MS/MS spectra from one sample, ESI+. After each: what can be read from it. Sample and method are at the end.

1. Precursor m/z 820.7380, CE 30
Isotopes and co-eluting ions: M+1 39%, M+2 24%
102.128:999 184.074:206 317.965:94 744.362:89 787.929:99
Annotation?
Best ion formula, uncertain: C51H98NO6+. (p = 0.52). Eluted at 19.4 min.
Annotated peaks: 102.128 C6H16N+

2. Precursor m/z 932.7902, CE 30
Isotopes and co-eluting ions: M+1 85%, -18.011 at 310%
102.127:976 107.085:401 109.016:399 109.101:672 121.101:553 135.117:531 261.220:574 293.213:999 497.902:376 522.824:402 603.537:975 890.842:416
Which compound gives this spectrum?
Best ion formula, uncertain: C57H106NO8+. A better scan would help confirm this. (p = 0.83). Eluted at 19.5 min.
Annotated peaks: 293.213 C21H27N+•; 261.220 C18H29O+; 135.117 C10H15+; 121.101 C9H13+; 109.101 C8H13+; 107.085 C8H11+

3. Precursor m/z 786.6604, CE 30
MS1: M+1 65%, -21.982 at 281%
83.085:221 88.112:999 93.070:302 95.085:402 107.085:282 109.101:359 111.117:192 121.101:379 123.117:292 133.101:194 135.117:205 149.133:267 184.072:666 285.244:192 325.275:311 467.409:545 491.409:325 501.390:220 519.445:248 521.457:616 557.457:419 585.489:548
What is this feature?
Low-mass fragments fit 149.133 C11H17+, 135.117 C10H15+, 133.101 C10H13+, 123.117 C9H15+, 121.101 C9H13+, 109.101 C8H13+, 107.085 C8H11+, 95.085 C7H11+, 93.070 C7H9+, 88.112 C5H14N+, 83.085 C6H11+. No confident formula. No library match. Eluted at 19.5 min.

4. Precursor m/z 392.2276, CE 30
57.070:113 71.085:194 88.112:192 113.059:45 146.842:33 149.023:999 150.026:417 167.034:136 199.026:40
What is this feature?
Best ion formula, uncertain: C18H34NO8+. This ion alone may not settle the call. (p = 0.58) The spectrum may be mixed. Eluted at 19.5 min.
Annotated peaks: 167.034 C8H7O4+; 149.023 C8H5O3+; 113.059 C6H9O2+; 88.112 C5H14N+; 71.085 C5H11+; 57.070 C4H9+

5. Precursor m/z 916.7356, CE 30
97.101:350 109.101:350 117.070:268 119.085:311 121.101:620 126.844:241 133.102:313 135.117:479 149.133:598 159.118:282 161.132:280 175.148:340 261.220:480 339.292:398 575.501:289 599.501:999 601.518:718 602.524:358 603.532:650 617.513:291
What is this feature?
Best ion formula, uncertain: C59H98NO6+. A better scan would help confirm this. (p = 0.75) The spectrum may be mixed. Eluted at 19.4 min.
Annotated peaks: 617.513 C39H69O5+; 603.532 C39H71O4+; 601.518 C39H69O4+; 599.501 C39H67O4+; 575.501 C37H67O4+; 339.292 C24H37N+•; 261.220 C18H29O+; 175.148 C13H19+; 161.132 C12H17+; 149.133 C11H17+; 135.117 C10H15+; 133.102 C10H13+; 121.101 C9H13+; 119.085 C9H11+; 117.070 C9H9+; 109.101 C8H13+; 97.101 C7H13+

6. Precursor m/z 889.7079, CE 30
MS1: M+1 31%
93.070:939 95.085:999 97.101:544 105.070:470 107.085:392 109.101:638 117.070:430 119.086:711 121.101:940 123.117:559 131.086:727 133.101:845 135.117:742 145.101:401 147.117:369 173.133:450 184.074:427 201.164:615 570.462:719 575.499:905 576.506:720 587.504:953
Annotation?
Low-mass fragments fit 145.101 C11H13+, 133.101 C10H13+, 131.086 C10H11+, 119.086 C9H11+, 117.070 C9H9+, 109.101 C8H13+, 107.085 C8H11+, 105.070 C8H9+, 97.101 C7H13+, 95.085 C7H11+, 93.070 C7H9+. No confident formula. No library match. Eluted at 19.5 min.

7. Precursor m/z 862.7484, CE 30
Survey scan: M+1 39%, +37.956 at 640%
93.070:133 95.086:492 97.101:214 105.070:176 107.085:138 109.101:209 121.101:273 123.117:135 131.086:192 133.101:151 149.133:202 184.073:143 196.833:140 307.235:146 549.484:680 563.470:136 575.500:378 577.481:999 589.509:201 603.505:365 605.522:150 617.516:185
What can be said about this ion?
Best ion formula, uncertain: C53H100NO7+. (p = 0.83). Eluted at 19.4 min.
Annotated peaks: 577.481 C36H65O5+; 575.500 C37H67O4+; 184.073 C9H12O4+•; 149.133 C11H17+; 133.101 C10H13+; 131.086 C10H11+; 123.117 C9H15+; 121.101 C9H13+; 109.101 C8H13+; 107.085 C8H11+; 105.070 C8H9+; 97.101 C7H13+; 95.086 C7H11+; 93.070 C7H9+

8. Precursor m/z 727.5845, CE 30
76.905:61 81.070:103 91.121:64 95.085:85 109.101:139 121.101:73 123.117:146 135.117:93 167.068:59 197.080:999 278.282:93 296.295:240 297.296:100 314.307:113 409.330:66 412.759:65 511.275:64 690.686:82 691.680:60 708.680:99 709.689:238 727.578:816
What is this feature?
Low-mass fragments fit 123.117 C9H15+, 121.101 C9H13+, 109.101 C8H13+, 95.085 C7H11+, 81.070 C6H9+. No confident formula. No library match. The spectrum may be mixed. Eluted at 19.4 min.

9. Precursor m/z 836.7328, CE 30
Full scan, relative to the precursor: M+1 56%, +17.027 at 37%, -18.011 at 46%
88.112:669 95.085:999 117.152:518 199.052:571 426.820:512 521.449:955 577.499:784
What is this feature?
Ion formula C51H98NO7+; adduct and structure open. A better scan would help confirm this. Eluted at 19.5 min.

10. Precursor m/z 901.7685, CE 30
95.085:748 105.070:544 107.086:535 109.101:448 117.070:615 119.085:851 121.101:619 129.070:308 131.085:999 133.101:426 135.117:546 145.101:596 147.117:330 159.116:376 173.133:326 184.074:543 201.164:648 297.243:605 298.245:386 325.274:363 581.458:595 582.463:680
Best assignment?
Low-mass fragments fit 159.116 C12H15+, 147.117 C11H15+, 133.101 C10H13+, 131.085 C10H11+, 121.101 C9H13+, 119.085 C9H11+, 109.101 C8H13+, 105.070 C8H9+, 95.085 C7H11+. No confident formula. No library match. The spectrum may be mixed. Eluted at 19.5 min.

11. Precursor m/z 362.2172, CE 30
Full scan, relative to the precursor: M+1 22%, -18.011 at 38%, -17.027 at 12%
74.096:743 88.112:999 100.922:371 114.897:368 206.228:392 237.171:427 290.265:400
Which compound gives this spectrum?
Best ion formula, uncertain: C17H32NO7+. A better scan would help confirm this. (p = 0.82). Eluted at 19.4 min.
Ranked candidates for C17H28O7 [M+NH4]+: [6-oxo-6-(2-prop-2-enoyloxyethoxy)hexyl] 6-hydroxyhexanoate, C=CC(=O)OCCOC(=O)CCCCCOC(=O)CCCCCO (19%); something else (81%)
Annotated peaks: 237.171 C14H23NO2+•; 88.112 C5H14N+; 74.096 C4H12N+

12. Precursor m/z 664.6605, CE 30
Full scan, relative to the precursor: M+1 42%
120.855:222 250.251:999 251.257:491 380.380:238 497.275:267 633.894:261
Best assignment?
Best ion formula, uncertain: C43H86NO3+. Some main peaks are unassigned, so the spectrum may be mixed. Eluted at 19.4 min.

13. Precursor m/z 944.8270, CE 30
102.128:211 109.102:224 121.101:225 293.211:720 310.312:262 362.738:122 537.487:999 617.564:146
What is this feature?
Low-mass fragments fit 121.101 C9H13+, 102.128 C6H16N+. No confident formula. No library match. The spectrum may be mixed. Eluted at 19.4 min.

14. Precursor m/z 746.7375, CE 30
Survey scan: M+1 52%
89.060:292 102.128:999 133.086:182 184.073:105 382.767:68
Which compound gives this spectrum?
Best ion formula, uncertain: C49H96NO3+. (p = 0.63). Eluted at 19.5 min.
Annotated peaks: 102.128 C6H16N+

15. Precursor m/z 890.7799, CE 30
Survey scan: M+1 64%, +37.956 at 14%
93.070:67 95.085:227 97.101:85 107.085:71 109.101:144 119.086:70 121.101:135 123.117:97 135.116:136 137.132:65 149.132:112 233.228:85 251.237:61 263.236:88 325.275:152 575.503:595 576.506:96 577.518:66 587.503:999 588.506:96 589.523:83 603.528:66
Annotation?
Best ion formula, uncertain: C55H104NO7+. Eluted at 19.4 min.
Annotated peaks: 587.503 C38H67O4+; 577.518 C37H69O4+; 575.503 C37H67O4+; 263.236 C18H31O+; 251.237 C17H31O+; 149.132 C11H17+; 137.132 C10H17+; 135.116 C10H15+; 123.117 C9H15+; 121.101 C9H13+; 119.086 C9H11+; 109.101 C8H13+; 107.085 C8H11+; 97.101 C7H13+; 95.085 C7H11+; 93.070 C7H9+

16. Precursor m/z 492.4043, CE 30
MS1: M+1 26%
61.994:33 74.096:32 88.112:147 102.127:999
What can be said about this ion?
Best ion formula, uncertain: C30H54NO4+. (p = 0.80). Eluted at 19.4 min.

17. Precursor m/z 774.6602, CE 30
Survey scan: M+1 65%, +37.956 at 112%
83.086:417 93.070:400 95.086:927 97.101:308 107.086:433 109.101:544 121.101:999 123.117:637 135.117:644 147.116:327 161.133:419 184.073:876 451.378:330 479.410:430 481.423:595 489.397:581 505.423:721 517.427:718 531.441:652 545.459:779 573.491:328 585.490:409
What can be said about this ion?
Low-mass fragments fit 147.116 C11H15+, 135.117 C10H15+, 121.101 C9H13+, 109.101 C8H13+, 107.086 C8H11+, 97.101 C7H13+, 95.086 C7H11+, 93.070 C7H9+, 83.086 C6H11+. No confident formula. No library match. Eluted at 19.4 min.

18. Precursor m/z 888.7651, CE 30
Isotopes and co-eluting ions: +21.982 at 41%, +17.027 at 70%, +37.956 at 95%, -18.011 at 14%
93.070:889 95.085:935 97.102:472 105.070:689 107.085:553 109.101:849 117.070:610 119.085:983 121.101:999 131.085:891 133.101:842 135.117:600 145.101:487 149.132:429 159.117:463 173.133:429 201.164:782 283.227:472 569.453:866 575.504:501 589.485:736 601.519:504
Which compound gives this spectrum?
Low-mass fragments fit 159.117 C12H15+, 149.132 C11H17+, 133.101 C10H13+, 131.085 C10H11+, 121.101 C9H13+, 119.085 C9H11+, 117.070 C9H9+, 109.101 C8H13+, 107.085 C8H11+, 105.070 C8H9+, 95.085 C7H11+, 93.070 C7H9+. No confident formula. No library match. Eluted at 19.4 min.

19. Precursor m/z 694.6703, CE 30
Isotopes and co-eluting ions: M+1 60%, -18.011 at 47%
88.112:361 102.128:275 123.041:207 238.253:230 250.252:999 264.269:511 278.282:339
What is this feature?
Ion C44H88NO4+, likely [M+H]+ of C44H87NO4; structure open. Class: Sphingolipids. (p = 0.84). Eluted at 19.5 min.
Annotated peaks: 264.269 C18H34N+; 250.252 C17H32N+; 102.128 C6H16N+; 88.112 C5H14N+

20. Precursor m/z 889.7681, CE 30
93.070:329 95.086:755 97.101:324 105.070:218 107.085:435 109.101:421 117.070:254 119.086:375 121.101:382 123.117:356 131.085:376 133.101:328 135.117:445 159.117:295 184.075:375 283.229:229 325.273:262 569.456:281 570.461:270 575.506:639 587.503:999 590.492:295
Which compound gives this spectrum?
Low-mass fragments fit 159.117 C12H15+, 135.117 C10H15+, 133.101 C10H13+, 131.085 C10H11+, 123.117 C9H15+, 121.101 C9H13+, 119.086 C9H11+, 117.070 C9H9+, 109.101 C8H13+, 107.085 C8H11+, 105.070 C8H9+, 97.101 C7H13+, 95.086 C7H11+, 93.070 C7H9+. No confident formula. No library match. The spectrum may be mixed. Eluted at 19.5 min.

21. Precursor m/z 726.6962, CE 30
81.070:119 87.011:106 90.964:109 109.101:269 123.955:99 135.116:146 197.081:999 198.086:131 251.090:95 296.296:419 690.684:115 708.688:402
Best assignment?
Best ion formula, uncertain: C45H92NO5+. The spectrum may be mixed. Eluted at 19.5 min.

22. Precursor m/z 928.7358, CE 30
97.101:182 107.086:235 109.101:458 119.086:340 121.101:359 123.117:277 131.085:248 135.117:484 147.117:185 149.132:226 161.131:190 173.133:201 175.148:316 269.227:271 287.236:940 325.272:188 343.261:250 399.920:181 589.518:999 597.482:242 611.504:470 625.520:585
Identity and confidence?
Best ion formula, uncertain: C55H103KNO7+. This ion alone may not settle the call. (p = 0.82) The spectrum may be mixed. Eluted at 19.4 min.
Annotated peaks: 611.504 C38H70KNO2+•; 589.518 C38H69O4+; 325.272 C20H37O3+; 287.236 C20H31O+; 269.227 C20H29+; 175.148 C13H19+; 173.133 C13H17+; 161.131 C12H17+; 149.132 C11H17+; 147.117 C11H15+; 135.117 C10H15+; 131.085 C10H11+; 123.117 C9H15+; 121.101 C9H13+; 119.086 C9H11+; 109.101 C8H13+; 107.086 C8H11+; 97.101 C7H13+

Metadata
Source: Caenorhabditis elegans
Acquired on: Thermo Orbitrap ID-X Tribrid
Medium: NGM plates with OP50, 51 mM NaCl
Method: positive mode lipidomics, C18
Genotype: wild type
Time: day 1 adult
Material: whole worms (day 1 adults)
Sample metadata: sample source: C.Elegans tissue
Study: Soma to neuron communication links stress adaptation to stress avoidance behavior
